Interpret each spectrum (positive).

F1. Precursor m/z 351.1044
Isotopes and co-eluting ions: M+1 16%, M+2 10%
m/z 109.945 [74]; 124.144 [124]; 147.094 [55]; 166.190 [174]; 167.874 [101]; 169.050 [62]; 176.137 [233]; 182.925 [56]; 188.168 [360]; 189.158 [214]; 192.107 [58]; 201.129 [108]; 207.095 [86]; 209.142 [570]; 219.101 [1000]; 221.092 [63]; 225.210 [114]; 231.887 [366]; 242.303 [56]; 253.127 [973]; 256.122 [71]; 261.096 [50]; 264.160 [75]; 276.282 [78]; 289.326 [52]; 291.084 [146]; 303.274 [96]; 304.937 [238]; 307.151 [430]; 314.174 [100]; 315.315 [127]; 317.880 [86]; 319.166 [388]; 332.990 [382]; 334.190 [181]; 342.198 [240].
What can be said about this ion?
Mass differences fit C2H4O2 to 291.084, H3PO4 to 253.127. No confident formula. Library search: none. Retention time: 25.5 min. CE 35.

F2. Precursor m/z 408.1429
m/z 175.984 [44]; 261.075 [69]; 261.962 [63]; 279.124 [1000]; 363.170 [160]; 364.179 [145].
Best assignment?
No confident formula. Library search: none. Retention time: 32.6 min. CE 35.

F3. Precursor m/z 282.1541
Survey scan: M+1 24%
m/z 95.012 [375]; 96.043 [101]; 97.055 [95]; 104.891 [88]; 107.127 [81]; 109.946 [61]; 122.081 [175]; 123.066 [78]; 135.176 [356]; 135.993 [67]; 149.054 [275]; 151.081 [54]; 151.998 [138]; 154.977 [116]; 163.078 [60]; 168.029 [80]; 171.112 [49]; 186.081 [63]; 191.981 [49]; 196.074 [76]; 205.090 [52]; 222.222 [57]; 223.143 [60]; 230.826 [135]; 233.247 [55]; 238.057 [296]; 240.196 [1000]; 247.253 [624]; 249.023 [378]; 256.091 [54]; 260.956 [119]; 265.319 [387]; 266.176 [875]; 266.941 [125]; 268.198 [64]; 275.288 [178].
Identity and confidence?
No confident formula. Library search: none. Retention time: 27.4 min. CE 35.

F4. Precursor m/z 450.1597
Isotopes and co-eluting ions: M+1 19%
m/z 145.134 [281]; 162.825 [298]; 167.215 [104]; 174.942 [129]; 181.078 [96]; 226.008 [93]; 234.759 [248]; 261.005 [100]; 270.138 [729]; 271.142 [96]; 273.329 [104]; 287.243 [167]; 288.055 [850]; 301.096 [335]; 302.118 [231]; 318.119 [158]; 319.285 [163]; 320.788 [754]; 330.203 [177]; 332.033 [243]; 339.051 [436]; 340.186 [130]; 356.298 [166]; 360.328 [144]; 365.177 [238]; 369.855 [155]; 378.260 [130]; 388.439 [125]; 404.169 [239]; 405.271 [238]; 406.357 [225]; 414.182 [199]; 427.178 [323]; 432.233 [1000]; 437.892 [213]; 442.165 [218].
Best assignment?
Mass differences fit HCl to 414.182. No confident formula. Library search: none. Retention time: 30.9 min. CE 35.

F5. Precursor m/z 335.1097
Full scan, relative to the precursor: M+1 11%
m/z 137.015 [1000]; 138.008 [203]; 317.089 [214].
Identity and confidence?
Tentative formulas, best first: C10H24O10P+, score 0.50. If right, neutral C10H23O10P, [M+H]+. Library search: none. Retention time: 29.4 min. CE 35.

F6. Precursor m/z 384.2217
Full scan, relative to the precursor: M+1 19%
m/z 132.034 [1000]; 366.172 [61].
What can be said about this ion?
No confident formula. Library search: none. Retention time: 24.2 min. CE 35.

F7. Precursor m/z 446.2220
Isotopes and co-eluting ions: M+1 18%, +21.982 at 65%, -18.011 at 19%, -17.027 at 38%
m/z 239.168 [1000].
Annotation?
Tentative formulas, best first: C17H36NO12+, score 0.19; C30H28N3O+, score 0.18. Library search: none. Retention time: 30.1 min. CE 35.

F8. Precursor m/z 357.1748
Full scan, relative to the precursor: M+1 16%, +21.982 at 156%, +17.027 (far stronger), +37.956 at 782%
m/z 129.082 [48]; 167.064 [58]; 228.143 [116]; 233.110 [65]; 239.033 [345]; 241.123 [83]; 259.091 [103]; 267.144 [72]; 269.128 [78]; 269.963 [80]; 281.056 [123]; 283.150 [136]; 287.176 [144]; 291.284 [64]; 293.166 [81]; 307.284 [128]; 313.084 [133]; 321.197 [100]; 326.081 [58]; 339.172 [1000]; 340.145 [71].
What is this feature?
Tentative composition C14H29O10+. This ion alone may not settle the call. Much of the strong signal is not assigned to this ion. Retention time: 28.7 min. CE 35.

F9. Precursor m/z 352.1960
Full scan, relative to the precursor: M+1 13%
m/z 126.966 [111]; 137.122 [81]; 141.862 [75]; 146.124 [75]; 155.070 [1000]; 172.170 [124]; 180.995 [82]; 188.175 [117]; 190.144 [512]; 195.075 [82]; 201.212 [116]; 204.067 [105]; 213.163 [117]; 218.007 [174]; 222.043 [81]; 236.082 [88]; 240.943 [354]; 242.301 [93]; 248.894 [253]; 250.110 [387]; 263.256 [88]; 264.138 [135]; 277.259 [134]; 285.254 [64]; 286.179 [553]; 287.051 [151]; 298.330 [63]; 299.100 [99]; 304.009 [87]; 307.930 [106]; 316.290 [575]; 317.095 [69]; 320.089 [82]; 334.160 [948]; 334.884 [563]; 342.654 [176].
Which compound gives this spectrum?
Mass differences fit C6H10O5 to 190.144. No confident formula. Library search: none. Retention time: 30.0 min. CE 35.

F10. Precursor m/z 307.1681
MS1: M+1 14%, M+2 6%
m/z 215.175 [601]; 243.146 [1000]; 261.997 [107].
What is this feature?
Tentative formulas, best first: C13H27N2O4S+, score 0.67. If right, neutral C13H26N2O4S, [M+H]+. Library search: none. Retention time: 33.4 min. CE 35.

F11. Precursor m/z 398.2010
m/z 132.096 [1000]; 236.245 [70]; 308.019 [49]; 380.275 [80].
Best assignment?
No confident formula. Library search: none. Retention time: 24.4 min. CE 35.

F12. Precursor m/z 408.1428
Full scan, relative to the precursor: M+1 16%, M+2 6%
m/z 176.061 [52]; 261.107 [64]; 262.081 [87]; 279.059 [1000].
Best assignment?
No confident formula. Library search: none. Retention time: 32.2 min. CE 35.

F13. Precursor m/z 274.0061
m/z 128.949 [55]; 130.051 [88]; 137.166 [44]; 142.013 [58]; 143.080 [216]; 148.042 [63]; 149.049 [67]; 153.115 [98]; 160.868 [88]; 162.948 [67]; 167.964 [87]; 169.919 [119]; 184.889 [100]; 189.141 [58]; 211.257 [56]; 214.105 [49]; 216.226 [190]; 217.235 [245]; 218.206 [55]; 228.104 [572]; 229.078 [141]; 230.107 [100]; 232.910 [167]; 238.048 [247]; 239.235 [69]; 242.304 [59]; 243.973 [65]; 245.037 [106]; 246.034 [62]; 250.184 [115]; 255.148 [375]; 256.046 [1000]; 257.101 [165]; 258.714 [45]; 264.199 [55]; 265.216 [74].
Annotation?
No confident formula. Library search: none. Retention time: 26.6 min. CE 35.

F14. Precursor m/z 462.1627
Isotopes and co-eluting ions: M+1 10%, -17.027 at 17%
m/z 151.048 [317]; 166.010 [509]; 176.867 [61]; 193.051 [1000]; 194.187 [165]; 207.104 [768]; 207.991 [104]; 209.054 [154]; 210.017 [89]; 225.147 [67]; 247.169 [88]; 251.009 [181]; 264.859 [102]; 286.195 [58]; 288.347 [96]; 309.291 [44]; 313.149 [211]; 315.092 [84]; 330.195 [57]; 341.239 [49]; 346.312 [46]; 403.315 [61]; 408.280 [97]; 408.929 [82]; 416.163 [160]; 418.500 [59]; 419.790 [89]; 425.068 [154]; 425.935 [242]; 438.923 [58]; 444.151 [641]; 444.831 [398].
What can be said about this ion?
Mass differences fit H2O to 444.151. Tentative formulas, best first: C18H29N3O9P+, score 0.11. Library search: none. Retention time: 27.2 min. CE 35.

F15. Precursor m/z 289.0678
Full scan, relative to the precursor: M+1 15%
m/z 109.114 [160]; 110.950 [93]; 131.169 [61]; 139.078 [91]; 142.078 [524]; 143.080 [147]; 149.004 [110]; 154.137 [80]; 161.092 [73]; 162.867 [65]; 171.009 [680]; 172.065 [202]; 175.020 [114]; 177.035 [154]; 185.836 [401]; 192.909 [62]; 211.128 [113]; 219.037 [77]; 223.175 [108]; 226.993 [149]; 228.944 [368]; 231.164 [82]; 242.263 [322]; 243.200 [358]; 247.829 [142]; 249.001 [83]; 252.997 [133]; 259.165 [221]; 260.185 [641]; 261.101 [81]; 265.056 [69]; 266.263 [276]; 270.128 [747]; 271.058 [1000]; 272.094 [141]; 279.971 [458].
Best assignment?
Mass differences fit H2O to 271.058. No confident formula. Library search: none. Retention time: 24.5 min. CE 35.

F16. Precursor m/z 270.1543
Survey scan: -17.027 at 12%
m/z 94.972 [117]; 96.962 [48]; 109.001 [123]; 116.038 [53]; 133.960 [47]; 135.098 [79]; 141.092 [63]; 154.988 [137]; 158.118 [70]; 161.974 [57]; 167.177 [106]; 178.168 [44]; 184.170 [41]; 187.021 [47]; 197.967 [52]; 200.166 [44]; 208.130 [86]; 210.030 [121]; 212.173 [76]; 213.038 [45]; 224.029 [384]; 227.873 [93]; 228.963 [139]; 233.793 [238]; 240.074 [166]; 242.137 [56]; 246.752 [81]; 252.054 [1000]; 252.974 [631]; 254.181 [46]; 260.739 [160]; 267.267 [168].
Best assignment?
No confident formula. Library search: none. Retention time: 26.0 min. CE 35.

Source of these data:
Listed for the study as a whole: Petroselinum crispum, blank sample
Mass spectrometer: LTQ-FT (Thermo Fisher Scientific)
Sample metadata: organism: Petroselinum crispum; cultivar: Paramount; treatment: greenhouse grown; tissue: shoot
Title: LC-MS analysis of parsley
Accession: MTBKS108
